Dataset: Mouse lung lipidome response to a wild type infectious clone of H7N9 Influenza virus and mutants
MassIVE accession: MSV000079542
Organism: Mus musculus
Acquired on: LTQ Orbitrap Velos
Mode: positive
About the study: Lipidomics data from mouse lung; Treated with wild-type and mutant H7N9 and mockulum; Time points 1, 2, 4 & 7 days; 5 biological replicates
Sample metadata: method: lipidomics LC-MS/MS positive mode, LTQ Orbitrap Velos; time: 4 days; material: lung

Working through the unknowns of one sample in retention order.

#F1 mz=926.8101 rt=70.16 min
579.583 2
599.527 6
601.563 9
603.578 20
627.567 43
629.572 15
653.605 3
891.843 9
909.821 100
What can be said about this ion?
Composition C59H108NO6+; not identified further. A better scan would help confirm this.

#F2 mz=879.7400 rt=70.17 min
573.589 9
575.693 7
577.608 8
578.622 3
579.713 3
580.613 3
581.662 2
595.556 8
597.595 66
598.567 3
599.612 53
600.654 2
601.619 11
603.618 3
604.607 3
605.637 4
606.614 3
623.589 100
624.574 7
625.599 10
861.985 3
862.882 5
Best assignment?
Ion formula probably C57H99O6+. A better scan would help confirm this.

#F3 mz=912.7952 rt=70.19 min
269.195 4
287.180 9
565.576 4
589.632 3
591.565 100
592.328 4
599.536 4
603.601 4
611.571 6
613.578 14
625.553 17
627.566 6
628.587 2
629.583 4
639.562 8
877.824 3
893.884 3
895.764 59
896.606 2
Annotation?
Ion formula probably C58H106NO6+. Some main peaks are unassigned, so the spectrum may be mixed.

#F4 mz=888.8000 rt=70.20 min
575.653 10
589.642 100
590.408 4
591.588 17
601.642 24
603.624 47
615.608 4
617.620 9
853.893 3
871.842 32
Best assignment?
Ion formula probably C56H106NO6+.

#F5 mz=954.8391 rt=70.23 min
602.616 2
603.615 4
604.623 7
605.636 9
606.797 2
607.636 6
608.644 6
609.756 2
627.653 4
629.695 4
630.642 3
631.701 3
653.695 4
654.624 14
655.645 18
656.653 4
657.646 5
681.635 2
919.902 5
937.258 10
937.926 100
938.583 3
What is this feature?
Ion formula probably C61H112NO6+. A better scan would help confirm this. Some main peaks are unassigned, so the spectrum may be mixed.

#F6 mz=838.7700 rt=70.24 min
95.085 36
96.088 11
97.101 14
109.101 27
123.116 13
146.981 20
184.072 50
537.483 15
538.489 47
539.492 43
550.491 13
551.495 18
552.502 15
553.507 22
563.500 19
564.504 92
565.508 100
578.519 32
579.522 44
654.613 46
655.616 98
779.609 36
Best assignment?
By mass alone: 123.116 C9H15+, 109.101 C8H13+, 97.101 C7H13+, 95.085 C7H11+.

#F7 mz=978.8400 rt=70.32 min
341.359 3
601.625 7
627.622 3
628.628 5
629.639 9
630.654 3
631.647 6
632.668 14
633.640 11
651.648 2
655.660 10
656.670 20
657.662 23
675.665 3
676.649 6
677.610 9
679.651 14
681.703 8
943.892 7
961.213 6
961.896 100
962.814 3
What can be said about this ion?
Ion formula probably C61H113NNaO6+. This ion alone may not settle the call. Some main peaks are unassigned, so the spectrum may be mixed.

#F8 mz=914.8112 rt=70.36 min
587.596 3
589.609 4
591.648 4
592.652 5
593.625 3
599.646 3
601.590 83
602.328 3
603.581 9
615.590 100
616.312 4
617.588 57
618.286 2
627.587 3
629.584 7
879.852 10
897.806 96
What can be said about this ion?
Ion formula probably C58H108NO6+.
Assigned peaks: 601.590: C41H77O2+; 615.590: C38H79O5+; 629.584: C42H77O3+
